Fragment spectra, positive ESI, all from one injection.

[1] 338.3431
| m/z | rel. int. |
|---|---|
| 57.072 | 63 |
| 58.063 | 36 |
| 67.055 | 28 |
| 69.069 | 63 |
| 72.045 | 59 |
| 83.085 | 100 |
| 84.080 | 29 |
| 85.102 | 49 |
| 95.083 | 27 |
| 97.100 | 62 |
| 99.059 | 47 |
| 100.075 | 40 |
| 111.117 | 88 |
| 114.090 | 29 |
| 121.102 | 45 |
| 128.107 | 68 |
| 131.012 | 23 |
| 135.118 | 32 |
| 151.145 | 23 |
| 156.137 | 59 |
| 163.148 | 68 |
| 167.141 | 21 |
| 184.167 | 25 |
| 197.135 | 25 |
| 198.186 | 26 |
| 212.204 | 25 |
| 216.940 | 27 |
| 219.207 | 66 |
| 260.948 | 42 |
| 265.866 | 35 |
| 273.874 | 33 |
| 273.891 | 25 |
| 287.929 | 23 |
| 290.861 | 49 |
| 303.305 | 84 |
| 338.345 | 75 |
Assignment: C22H44NO+; most likely C22H43NO as [M+H]+. No structure assigned. Elutes at 1086 s.

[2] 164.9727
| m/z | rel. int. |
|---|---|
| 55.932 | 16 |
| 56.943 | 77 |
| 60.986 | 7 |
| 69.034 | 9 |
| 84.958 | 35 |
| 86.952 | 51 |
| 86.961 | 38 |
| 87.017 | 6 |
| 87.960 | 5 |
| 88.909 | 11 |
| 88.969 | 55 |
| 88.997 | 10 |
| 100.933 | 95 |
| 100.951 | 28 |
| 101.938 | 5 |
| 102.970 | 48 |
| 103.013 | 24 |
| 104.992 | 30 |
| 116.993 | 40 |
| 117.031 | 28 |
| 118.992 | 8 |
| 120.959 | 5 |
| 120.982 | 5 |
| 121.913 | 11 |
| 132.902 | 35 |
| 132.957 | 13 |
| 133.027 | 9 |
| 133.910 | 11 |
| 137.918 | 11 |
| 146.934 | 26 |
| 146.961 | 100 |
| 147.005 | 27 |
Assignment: Likely inorganic or metal-containing ion. Confidence 0.80. Elutes at 1143 s.

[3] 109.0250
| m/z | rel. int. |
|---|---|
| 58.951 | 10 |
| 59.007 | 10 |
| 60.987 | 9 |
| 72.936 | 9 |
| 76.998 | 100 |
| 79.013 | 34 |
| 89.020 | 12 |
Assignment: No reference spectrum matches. No formula scored well. Mass differences fit HF to 89.020, CH2O to 79.013, CH4O to 76.998. Elutes at 1144 s.

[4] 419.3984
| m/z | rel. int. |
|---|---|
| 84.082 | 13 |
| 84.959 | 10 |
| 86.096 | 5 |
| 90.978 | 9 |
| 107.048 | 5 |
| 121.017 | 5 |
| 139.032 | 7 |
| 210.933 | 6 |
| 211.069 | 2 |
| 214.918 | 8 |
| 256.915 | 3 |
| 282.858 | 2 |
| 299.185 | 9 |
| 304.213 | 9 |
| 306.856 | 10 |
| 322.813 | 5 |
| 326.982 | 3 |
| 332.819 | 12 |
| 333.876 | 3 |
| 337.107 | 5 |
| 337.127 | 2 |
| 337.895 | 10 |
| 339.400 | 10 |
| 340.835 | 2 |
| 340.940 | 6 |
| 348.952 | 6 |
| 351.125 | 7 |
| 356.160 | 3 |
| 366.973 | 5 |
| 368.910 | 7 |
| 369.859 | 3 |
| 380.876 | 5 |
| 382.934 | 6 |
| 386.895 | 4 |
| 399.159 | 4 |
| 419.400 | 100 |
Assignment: Tentative composition C25H52N2NaO+. This ion alone may not settle the call. Elutes at 1088 s.

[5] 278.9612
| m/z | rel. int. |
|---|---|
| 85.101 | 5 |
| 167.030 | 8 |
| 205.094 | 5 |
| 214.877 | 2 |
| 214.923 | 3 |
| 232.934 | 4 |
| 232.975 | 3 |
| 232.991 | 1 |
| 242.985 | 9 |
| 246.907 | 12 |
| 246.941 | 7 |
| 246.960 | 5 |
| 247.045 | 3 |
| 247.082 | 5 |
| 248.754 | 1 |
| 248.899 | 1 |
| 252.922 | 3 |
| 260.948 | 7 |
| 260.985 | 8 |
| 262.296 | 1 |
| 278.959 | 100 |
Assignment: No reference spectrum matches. No formula scored well. Mass differences fit HCl to 242.985. Elutes at 1090 s.

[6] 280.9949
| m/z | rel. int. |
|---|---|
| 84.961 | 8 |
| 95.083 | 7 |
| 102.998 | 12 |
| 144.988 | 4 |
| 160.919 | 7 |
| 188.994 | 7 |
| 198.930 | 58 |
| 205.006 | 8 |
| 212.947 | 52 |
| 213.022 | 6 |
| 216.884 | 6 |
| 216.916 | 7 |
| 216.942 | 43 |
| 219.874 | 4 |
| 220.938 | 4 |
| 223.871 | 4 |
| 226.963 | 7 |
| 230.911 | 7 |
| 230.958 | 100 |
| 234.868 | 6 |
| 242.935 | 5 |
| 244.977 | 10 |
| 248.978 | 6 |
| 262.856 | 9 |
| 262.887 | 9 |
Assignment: Likely inorganic or metal-containing ion. Confidence 0.80. Elutes at 1116 s.

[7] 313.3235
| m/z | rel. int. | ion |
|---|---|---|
| 57.069 | 14 |  |
| 60.043 | 2 | C2H6NO+ |
| 71.085 | 8 | C5H11+ |
| 83.084 | 4 |  |
| 85.101 | 4 | C6H13+ |
| 91.051 | 4 |  |
| 130.159 | 45 | C8H20N+ |
| 158.192 | 13 | C10H24N+ |
| 197.186 | 3 |  |
| 204.875 | 3 |  |
| 232.071 | 6 |  |
| 267.163 | 2 |  |
| 273.964 | 3 |  |
| 299.016 | 3 |  |
| 313.322 | 100 | C19H41N2O+ precursor |
Assignment: C19H41N2O+; most likely C19H40N2O as [M+H]+. No structure assigned. This scan alone may not settle the call. Confidence 0.86. Elutes at 1076 s.
Structure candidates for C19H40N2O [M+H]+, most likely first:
  1,1-dibutyl-3-decylurea, CCCCCCCCCCNC(=O)N(CCCC)CCCC 0.23
  none of these 0.77

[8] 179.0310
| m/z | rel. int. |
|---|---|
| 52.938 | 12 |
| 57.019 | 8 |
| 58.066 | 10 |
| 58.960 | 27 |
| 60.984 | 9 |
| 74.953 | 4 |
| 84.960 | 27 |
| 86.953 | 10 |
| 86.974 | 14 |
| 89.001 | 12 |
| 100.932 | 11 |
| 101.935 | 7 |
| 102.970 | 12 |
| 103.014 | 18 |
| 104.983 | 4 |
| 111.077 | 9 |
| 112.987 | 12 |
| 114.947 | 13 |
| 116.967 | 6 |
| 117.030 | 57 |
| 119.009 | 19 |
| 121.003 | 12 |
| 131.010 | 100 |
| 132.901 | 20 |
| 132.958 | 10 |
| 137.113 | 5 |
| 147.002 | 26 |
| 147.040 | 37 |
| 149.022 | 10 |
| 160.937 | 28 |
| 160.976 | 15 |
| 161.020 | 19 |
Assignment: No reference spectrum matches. No formula scored well. Mass differences fit H2O to 161.020, C2H4O2 to 119.009. Elutes at 1119 s.

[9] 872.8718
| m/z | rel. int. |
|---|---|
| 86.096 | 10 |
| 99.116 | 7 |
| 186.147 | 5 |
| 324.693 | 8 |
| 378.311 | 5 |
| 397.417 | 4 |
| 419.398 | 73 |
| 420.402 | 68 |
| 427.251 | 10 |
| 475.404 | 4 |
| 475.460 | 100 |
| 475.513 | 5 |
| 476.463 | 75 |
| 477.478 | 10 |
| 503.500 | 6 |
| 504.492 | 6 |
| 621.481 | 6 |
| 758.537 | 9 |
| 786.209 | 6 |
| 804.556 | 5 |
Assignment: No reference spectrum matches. No formula scored well. Elutes at 1066 s.

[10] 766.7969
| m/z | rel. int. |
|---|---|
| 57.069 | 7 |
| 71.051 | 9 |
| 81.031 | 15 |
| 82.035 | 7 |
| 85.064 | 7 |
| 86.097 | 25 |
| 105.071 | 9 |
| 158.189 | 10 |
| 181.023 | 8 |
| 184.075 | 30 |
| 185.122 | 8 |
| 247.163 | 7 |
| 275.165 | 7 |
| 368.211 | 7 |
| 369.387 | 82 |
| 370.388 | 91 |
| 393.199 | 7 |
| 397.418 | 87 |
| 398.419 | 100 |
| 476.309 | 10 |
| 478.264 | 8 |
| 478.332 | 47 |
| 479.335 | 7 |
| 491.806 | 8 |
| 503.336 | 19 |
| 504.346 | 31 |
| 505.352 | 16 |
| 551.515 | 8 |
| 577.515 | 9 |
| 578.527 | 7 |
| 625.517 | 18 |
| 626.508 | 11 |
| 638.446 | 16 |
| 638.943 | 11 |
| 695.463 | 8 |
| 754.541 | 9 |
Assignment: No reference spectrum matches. No formula scored well. Elutes at 1071 s.

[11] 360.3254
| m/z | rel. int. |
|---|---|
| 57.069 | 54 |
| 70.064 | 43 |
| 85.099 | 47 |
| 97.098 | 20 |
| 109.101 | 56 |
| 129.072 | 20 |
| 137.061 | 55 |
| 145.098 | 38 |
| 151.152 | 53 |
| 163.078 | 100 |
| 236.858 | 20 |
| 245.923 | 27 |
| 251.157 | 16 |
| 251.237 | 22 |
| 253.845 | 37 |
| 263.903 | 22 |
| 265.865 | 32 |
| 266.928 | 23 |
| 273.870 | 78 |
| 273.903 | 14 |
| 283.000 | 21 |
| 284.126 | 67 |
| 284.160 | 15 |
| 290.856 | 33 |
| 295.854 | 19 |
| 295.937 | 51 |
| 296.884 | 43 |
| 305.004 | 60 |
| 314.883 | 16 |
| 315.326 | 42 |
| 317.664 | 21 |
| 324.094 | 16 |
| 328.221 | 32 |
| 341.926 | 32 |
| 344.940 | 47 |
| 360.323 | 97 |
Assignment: Ion formula C22H43NNaO+; adduct and structure open. This ion alone may not settle the call. Much of the strong signal is not assigned to this ion. Elutes at 1083 s.

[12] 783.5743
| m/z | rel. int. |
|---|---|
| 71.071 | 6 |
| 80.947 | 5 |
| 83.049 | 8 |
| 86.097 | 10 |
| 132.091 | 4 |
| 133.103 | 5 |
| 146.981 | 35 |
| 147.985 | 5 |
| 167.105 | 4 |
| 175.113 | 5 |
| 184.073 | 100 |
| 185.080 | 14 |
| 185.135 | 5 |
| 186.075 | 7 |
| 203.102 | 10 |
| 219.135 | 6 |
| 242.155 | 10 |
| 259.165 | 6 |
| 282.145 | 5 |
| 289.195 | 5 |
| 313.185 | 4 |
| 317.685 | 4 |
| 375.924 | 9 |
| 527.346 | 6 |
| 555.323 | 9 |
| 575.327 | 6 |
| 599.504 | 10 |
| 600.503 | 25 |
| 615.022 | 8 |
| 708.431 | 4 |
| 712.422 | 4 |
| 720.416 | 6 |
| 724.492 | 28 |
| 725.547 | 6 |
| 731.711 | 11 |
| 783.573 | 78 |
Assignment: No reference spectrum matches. No formula scored well. Elutes at 1084 s.

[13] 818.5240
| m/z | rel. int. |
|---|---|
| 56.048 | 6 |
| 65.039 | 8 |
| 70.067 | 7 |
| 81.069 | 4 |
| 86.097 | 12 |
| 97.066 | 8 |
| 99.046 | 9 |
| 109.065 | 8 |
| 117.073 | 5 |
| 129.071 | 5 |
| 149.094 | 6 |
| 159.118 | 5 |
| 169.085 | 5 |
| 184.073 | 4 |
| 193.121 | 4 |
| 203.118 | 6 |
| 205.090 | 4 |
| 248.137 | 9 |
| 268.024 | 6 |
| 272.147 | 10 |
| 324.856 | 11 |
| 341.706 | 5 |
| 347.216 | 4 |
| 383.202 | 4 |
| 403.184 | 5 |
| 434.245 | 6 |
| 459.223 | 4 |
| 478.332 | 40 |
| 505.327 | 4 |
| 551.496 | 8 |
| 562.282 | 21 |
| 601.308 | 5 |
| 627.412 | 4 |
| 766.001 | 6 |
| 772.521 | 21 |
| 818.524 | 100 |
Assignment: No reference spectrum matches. No formula scored well. Mass differences fit CH2O2 to 772.521. Elutes at 1081 s.

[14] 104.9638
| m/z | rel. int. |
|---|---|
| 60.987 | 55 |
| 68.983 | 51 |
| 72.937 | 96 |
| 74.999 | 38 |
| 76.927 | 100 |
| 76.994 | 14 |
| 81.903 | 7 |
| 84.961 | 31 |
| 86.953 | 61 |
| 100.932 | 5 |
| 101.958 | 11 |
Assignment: Likely inorganic or metal-containing ion. Confidence 0.80. Elutes at 1110 s.

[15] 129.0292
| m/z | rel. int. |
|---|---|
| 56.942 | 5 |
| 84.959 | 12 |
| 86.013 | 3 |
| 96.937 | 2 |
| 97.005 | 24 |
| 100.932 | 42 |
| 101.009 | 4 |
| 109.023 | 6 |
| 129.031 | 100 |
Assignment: Likely inorganic or metal-containing ion. Confidence 0.80. Elutes at 1134 s.

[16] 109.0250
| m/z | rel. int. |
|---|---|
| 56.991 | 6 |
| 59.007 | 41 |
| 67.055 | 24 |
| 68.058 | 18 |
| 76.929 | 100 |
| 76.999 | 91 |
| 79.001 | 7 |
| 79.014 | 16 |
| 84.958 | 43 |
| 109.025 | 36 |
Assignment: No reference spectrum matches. No formula scored well. Mass differences fit CH2O to 79.014, CH4O to 76.999. Elutes at 1080 s.

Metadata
Sample origin: Mus musculus
Instrument: 6545 Q-TOF LC/MS
Study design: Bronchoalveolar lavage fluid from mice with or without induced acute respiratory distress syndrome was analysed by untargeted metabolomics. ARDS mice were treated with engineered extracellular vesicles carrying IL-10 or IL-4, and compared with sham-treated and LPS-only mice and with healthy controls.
Extract: chloroform-methanol-water (1:3:1)
Treatment: IL-10 engineered extracellular vesicles
Material: bronchoalveolar lavage fluid
Health: ARDS (acute respiratory distress syndrome)
Latitude and longitude as deposited: 40.00 N, 83.02 W
Title: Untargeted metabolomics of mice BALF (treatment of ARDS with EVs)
Keywords: BALF, Mouse, ARDS, Lung inflammation, Extracellular vesicles
Repository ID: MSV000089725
